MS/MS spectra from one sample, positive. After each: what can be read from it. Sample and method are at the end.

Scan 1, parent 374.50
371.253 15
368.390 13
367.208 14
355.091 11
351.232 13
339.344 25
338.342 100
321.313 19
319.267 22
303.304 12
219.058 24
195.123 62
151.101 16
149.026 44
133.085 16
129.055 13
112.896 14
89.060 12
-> Likely siloxane background ion. This scan alone may not settle the call. Estimated probability 0.93. Observed at 21.4 min.

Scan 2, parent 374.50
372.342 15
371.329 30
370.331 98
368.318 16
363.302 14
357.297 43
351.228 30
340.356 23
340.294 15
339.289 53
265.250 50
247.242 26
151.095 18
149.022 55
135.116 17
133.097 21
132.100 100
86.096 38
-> Likely siloxane background ion. This scan alone may not settle the call. Estimated probability 0.93. Observed at 22.4 min.

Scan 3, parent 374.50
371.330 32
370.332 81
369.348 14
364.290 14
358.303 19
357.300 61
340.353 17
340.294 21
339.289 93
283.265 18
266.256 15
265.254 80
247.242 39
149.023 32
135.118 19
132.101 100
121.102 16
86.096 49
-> Likely siloxane background ion. This scan alone may not settle the call. Estimated probability 0.93. Observed at 22.3 min.

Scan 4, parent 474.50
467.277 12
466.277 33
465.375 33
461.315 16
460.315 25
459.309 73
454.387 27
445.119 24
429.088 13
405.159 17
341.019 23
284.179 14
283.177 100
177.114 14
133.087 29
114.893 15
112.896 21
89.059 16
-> Likely siloxane background ion. This scan alone may not settle the call. Estimated probability 0.93. Observed at 21.3 min.

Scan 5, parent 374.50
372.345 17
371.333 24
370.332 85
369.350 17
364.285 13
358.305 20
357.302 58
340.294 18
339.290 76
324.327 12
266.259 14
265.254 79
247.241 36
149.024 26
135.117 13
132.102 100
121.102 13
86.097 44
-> Likely siloxane background ion. This scan alone may not settle the call. Estimated probability 0.93. Observed at 22.3 min.

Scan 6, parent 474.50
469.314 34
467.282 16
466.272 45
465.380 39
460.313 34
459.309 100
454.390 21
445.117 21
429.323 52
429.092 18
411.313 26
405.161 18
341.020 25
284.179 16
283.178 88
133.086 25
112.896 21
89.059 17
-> Likely siloxane background ion. This scan alone may not settle the call. Estimated probability 0.93. Observed at 21.4 min.

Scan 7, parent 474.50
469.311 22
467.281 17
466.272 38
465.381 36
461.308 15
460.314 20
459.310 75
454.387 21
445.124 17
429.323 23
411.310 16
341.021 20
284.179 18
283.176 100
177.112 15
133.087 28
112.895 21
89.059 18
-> Likely siloxane background ion. This scan alone may not settle the call. Estimated probability 0.93. Observed at 21.4 min.

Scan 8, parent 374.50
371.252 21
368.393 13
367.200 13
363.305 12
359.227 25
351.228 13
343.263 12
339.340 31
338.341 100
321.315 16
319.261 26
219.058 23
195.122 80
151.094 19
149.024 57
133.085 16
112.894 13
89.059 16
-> Likely siloxane background ion. This scan alone may not settle the call. Estimated probability 0.93. Observed at 21.4 min.

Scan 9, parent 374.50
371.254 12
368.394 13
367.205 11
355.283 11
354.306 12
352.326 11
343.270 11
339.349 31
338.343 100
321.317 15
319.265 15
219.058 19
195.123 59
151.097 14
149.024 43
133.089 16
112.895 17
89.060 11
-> Likely siloxane background ion. This scan alone may not settle the call. Estimated probability 0.93. Observed at 21.4 min.

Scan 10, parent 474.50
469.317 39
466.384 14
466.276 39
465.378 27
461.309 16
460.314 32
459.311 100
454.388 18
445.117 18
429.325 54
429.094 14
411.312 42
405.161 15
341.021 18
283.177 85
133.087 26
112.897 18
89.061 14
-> Likely siloxane background ion. This scan alone may not settle the call. Estimated probability 0.93. Observed at 21.4 min.

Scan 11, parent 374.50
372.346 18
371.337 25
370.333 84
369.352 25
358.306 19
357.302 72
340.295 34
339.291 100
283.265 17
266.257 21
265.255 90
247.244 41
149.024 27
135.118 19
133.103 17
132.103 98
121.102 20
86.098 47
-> Likely siloxane background ion. This scan alone may not settle the call. Estimated probability 0.93. Observed at 22.3 min.

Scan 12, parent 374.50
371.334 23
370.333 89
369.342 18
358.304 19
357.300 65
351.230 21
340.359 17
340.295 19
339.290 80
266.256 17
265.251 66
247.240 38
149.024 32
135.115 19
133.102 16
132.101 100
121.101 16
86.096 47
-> Likely siloxane background ion. This scan alone may not settle the call. Estimated probability 0.93. Observed at 22.4 min.

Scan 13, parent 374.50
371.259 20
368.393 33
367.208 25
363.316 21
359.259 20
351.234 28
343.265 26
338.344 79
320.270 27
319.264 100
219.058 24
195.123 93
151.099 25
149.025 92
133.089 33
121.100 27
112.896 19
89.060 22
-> Likely siloxane background ion. This scan alone may not settle the call. Estimated probability 0.93. Observed at 21.3 min.

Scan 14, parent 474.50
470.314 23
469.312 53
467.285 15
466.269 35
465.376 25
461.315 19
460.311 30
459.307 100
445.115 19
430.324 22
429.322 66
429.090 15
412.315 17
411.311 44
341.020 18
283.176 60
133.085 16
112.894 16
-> Likely siloxane background ion. This scan alone may not settle the call. Estimated probability 0.93. Observed at 21.4 min.

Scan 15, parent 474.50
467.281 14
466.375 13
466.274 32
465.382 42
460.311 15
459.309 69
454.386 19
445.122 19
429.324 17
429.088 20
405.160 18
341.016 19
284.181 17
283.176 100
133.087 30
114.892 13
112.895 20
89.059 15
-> Likely siloxane background ion. This scan alone may not settle the call. Estimated probability 0.93. Observed at 21.3 min.

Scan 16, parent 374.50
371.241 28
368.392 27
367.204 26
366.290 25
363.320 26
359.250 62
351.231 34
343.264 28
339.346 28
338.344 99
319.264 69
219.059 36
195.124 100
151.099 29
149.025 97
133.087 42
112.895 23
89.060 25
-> Likely siloxane background ion. This scan alone may not settle the call. Estimated probability 0.93. Observed at 21.3 min.

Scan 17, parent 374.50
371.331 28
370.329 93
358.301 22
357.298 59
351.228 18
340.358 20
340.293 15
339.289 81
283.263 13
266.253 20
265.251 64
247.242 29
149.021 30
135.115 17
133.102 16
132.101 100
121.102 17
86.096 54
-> Likely siloxane background ion. This scan alone may not settle the call. Estimated probability 0.93. Observed at 22.3 min.

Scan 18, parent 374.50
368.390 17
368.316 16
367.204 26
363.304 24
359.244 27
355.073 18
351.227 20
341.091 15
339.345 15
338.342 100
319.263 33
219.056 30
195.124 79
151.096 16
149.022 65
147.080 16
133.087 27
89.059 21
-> Likely siloxane background ion. This scan alone may not settle the call. Estimated probability 0.93. Observed at 21.4 min.

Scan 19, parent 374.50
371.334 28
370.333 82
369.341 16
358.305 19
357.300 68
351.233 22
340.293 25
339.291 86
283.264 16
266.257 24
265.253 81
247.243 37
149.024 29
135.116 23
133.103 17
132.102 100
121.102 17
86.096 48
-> Likely siloxane background ion. This scan alone may not settle the call. Estimated probability 0.93. Observed at 22.4 min.

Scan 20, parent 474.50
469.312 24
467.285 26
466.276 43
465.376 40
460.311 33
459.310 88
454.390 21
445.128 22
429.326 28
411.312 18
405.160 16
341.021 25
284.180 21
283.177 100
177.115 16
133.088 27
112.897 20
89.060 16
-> Likely siloxane background ion. This scan alone may not settle the call. Estimated probability 0.93. Observed at 21.4 min.

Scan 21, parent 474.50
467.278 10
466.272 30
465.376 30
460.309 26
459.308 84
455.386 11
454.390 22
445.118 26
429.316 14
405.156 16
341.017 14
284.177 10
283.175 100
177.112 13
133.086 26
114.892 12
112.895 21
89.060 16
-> Likely siloxane background ion. This scan alone may not settle the call. Estimated probability 0.93. Observed at 21.3 min.

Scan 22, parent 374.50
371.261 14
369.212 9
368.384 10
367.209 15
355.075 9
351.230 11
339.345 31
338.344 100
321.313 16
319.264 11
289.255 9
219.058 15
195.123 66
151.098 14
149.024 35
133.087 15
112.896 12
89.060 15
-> Likely siloxane background ion. This scan alone may not settle the call. Estimated probability 0.93. Observed at 21.4 min.

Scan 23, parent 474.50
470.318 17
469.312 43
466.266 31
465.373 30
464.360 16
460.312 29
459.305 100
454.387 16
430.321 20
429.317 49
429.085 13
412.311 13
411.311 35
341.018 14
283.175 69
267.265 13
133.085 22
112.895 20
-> Likely siloxane background ion. This scan alone may not settle the call. Estimated probability 0.93. Observed at 21.4 min.

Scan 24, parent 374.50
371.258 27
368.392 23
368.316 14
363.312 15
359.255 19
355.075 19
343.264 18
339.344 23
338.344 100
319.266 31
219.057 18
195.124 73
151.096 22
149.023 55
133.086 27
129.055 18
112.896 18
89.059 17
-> Likely siloxane background ion. This scan alone may not settle the call. Estimated probability 0.93. Observed at 21.4 min.

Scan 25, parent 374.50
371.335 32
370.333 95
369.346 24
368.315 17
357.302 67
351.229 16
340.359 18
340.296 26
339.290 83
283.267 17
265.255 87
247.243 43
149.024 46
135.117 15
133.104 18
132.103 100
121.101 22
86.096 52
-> Likely siloxane background ion. This scan alone may not settle the call. Estimated probability 0.93. Observed at 22.4 min.

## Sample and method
Source: Homo sapiens
Acquired on: TripleTOF 5600+
Study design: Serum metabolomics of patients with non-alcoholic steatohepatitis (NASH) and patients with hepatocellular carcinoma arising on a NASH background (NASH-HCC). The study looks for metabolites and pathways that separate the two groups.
Material: serum
Method: SWATH positive mode
Clinical group: NASH without carcinoma
Dataset: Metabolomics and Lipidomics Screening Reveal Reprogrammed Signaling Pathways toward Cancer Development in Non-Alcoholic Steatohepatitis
